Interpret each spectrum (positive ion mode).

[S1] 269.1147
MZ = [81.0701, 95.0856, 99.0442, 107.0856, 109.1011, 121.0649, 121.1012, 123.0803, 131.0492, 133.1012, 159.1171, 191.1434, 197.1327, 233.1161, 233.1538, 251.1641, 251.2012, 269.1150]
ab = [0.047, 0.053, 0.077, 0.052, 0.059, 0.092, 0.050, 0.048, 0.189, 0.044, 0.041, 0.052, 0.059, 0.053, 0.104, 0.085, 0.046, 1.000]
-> By mass alone: 159.1171 C12H15+, 133.1012 C10H13+, 121.1012 C9H13+, 121.0649 C8H9O+, 109.1011 C8H13+, 107.0856 C8H11+, 99.0442 C5H7O2+, 95.0856 C7H11+, 81.0701 C6H9+. Observed at 515 s.

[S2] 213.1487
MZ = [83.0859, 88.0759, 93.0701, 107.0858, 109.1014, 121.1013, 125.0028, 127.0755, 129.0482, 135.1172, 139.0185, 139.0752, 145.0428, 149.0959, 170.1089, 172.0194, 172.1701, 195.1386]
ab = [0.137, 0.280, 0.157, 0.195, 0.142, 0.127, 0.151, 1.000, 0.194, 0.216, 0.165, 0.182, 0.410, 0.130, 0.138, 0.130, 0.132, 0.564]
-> By mass alone: 135.1172 C10H15+, 127.0755 C7H11O2+, 121.1013 C9H13+, 109.1014 C8H13+, 107.0858 C8H11+, 93.0701 C7H9+, 83.0859 C6H11+. Observed at 526 s.

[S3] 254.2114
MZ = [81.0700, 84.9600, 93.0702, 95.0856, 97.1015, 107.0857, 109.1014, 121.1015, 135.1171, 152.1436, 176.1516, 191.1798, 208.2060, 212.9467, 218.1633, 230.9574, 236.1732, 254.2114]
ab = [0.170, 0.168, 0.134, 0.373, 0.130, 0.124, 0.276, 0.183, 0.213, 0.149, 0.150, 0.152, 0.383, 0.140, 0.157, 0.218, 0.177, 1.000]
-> By mass alone: 152.1436 C10H18N+, 135.1171 C10H15+, 121.1015 C9H13+, 109.1014 C8H13+, 107.0857 C8H11+, 97.1015 C7H13+, 95.0856 C7H11+, 93.0702 C7H9+, 81.0700 C6H9+. Observed at 528 s.

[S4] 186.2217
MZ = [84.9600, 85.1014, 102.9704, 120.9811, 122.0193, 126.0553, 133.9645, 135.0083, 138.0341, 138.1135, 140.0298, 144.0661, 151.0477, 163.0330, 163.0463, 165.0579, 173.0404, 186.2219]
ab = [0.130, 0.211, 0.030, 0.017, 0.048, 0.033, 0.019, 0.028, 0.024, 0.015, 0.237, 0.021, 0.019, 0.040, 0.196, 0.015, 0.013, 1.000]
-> By mass alone: 85.1014 C6H13+. Observed at 530 s.

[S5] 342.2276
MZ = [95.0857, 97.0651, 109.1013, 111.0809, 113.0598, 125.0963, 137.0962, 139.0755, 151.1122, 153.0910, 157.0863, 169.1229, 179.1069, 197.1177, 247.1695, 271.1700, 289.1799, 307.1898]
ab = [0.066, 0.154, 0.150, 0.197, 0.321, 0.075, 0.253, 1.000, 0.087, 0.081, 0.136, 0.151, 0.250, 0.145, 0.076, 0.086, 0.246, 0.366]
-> By mass alone: 169.1229 C10H17O2+, 157.0863 C8H13O3+, 151.1122 C10H15O+, 137.0962 C9H13O+, 125.0963 C8H13O+, 113.0598 C6H9O2+, 111.0809 C7H11O+, 109.1013 C8H13+, 97.0651 C6H9O+, 95.0857 C7H11+. Observed at 531 s.

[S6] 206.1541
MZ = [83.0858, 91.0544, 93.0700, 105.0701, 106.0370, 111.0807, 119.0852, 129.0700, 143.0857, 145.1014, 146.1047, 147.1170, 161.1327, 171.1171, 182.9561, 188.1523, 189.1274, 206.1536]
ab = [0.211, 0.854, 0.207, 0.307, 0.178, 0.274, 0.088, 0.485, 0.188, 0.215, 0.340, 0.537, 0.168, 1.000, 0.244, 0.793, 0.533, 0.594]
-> By mass alone: 161.1327 C12H17+, 147.1170 C11H15+, 145.1014 C11H13+, 119.0852 C9H11+, 111.0807 C7H11O+, 105.0701 C8H9+, 93.0700 C7H9+, 91.0544 C7H7+, 83.0858 C6H11+. Observed at 544 s.

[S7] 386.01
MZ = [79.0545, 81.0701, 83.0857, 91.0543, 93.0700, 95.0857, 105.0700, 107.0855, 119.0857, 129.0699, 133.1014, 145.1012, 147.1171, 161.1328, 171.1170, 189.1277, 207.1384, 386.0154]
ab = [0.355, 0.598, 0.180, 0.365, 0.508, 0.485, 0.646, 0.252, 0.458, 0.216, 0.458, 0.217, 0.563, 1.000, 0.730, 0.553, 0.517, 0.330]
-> By mass alone: 171.1170 C13H15+, 161.1328 C12H17+, 147.1171 C11H15+, 145.1012 C11H13+, 133.1014 C10H13+, 129.0699 C10H9+, 119.0857 C9H11+, 107.0855 C8H11+, 105.0700 C8H9+, 95.0857 C7H11+, 93.0700 C7H9+, 91.0543 C7H7+, 83.0857 C6H11+, 81.0701 C6H9+, 79.0545 C6H7+. Observed at 545 s.

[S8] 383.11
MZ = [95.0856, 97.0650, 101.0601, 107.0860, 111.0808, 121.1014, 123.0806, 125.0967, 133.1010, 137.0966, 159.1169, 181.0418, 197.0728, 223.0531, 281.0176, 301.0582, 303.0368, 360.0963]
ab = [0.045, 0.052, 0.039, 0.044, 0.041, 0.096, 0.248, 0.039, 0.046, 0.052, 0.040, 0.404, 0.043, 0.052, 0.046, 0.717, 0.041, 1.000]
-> By mass alone: 137.0966 C9H13O+, 123.0806 C8H11O+, 121.1014 C9H13+, 97.0650 C6H9O+. Observed at 556 s.

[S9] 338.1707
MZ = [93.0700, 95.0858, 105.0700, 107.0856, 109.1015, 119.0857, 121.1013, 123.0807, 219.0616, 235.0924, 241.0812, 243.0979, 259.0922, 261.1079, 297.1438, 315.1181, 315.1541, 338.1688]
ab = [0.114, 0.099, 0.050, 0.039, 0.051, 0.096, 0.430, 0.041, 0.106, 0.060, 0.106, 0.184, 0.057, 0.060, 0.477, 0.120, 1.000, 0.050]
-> By mass alone: 121.1013 C9H13+, 119.0857 C9H11+, 109.1015 C8H13+, 95.0858 C7H11+, 93.0700 C7H9+. Observed at 563 s.

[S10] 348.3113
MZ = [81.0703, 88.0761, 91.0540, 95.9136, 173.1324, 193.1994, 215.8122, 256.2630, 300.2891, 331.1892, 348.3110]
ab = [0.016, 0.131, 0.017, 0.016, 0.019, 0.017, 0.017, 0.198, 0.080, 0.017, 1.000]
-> By mass alone: 91.0540 C7H7+, 88.0761 C4H10NO+, 81.0703 C6H9+. Observed at 565 s.

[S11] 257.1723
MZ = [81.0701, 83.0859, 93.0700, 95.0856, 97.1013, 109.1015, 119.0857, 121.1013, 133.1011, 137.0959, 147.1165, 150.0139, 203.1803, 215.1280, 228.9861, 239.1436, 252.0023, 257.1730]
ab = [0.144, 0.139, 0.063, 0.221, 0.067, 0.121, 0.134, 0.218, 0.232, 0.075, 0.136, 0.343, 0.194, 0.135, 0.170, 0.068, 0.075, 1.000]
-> No confident match or formula. Observed at 572 s.

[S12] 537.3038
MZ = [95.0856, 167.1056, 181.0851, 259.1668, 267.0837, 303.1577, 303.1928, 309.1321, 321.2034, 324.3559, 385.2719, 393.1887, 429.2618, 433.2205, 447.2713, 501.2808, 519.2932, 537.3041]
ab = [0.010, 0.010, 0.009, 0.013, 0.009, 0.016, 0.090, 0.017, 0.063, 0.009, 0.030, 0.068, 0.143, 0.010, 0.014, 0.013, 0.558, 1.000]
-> Unassigned. Observed at 579 s.

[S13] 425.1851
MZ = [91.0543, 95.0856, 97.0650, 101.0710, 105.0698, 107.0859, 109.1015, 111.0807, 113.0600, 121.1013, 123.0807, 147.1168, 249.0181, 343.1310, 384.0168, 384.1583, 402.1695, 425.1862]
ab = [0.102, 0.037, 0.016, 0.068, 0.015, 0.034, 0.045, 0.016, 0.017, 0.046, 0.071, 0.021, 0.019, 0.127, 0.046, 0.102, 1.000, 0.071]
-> By mass alone: 123.0807 C8H11O+, 101.0710 C4H9N2O+, 91.0543 C7H7+. Observed at 598 s.

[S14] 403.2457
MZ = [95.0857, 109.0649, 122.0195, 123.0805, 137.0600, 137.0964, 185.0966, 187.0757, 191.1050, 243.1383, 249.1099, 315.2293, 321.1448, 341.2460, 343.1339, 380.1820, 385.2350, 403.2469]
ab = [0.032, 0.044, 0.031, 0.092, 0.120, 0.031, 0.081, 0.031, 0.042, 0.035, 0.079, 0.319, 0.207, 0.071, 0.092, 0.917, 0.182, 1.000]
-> By mass alone: 123.0805 C8H11O+. Observed at 602 s.

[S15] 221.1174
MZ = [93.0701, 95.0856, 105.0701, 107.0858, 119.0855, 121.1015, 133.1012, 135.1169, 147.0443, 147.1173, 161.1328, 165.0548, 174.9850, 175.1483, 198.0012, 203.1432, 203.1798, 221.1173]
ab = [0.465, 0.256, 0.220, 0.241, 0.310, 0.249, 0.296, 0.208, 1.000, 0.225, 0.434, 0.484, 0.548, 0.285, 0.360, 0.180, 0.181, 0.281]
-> By mass alone: 161.1328 C12H17+, 147.1173 C11H15+, 135.1169 C10H15+, 133.1012 C10H13+, 121.1015 C9H13+, 119.0855 C9H11+, 107.0858 C8H11+, 105.0701 C8H9+, 95.0856 C7H11+, 93.0701 C7H9+. Observed at 603 s.

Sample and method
MS platform: Q-Exactive
Run type: medium control
Material: culture dissolved organic matter
Extract: filtered (DOM)
Title: Pseudonitzschia Metabolomes
